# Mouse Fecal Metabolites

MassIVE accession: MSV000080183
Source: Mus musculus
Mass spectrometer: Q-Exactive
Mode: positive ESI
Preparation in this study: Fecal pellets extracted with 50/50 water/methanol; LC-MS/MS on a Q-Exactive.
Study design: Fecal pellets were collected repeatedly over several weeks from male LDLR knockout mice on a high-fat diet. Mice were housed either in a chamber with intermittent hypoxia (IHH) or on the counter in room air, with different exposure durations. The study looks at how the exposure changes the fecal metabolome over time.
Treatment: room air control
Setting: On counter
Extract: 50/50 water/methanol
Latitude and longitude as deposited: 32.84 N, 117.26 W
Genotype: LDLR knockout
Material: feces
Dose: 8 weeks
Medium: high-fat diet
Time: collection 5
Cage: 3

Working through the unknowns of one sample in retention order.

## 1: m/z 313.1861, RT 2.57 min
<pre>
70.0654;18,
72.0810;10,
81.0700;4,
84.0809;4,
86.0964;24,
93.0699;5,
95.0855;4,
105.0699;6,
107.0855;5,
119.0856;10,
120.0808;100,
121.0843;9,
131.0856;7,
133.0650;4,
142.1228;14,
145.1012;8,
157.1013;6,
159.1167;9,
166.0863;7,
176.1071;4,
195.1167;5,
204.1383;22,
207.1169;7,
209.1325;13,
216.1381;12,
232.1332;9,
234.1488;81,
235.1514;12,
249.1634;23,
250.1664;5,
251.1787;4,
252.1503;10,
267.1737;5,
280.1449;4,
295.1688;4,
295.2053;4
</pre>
Small ions: 120.0808 C8H10N+, 105.0699 C8H9+, 86.0964 C5H12N+, 72.0810 C4H10N+, 70.0654 C4H8N+. Possible markers: 120.0808 (phenylalanine immonium), 86.0964 (leucine or isoleucine immonium), 70.0654 (proline immonium). Formula candidates: C14H25N4O4+, score 0.09. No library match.

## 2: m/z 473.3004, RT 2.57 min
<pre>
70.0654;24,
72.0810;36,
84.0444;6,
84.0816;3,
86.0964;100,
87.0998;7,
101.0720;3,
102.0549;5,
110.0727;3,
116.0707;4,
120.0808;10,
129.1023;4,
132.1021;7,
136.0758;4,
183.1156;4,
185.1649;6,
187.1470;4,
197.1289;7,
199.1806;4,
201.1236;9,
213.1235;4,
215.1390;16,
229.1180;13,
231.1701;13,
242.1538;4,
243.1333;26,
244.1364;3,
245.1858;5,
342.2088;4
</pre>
C22H41N4O7+; most likely C22H40N4O7 as [M+H]+. No structure assigned.
Peaks: 245.1858 C12H25N2O3+ | 243.1333 C11H19N2O4+ | 242.1538 C16H20NO+ | 231.1701 C11H23N2O3+ | 229.1180 C10H17N2O4+ | 215.1390 C10H19N2O3+ | 213.1235 C10H17N2O3+ | 201.1236 C9H17N2O3+ | 197.1289 C10H17N2O2+ | 185.1649 C10H21N2O+ | 132.1021 C6H14NO2+ | 120.0808 C8H10N+ | 116.0707 C5H10NO2+ | 102.0549 C4H8NO2+ | 86.0964 C5H12N+ | 84.0444 C4H6NO+ | 72.0810 C4H10N+ | 70.0654 C4H8N+

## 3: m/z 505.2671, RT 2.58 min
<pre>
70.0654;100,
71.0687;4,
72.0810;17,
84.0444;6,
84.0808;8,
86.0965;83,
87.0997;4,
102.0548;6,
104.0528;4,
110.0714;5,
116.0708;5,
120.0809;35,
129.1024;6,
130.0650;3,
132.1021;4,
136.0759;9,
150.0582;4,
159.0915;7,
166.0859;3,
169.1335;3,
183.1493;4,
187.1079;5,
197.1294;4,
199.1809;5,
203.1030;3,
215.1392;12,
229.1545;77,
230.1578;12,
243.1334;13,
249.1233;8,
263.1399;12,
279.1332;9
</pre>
C25H37N4O7+; most likely C25H36N4O7 as [M+H]+. No structure assigned.
Peaks: 279.1332 C14H19N2O4+ | 263.1399 C14H19N2O3+ | 249.1233 C13H17N2O3+ | 243.1334 C11H19N2O4+ | 229.1545 C11H21N2O3+ | 215.1392 C10H19N2O3+ | 199.1809 C11H23N2O+ | 187.1079 C8H15N2O3+ | 183.1493 C10H19N2O+ | 159.0915 C10H11N2+ | 136.0759 C8H10NO+ | 132.1021 C6H14NO2+ | 129.1024 C6H13N2O+ | 120.0809 C8H10N+ | 116.0708 C5H10NO2+ | 110.0714 C5H8N3+ | 102.0548 C4H8NO2+ | 86.0965 C5H12N+ | 84.0808 C5H10N+ | 84.0444 C4H6NO+ | 72.0810 C4H10N+ | 70.0654 C4H8N+
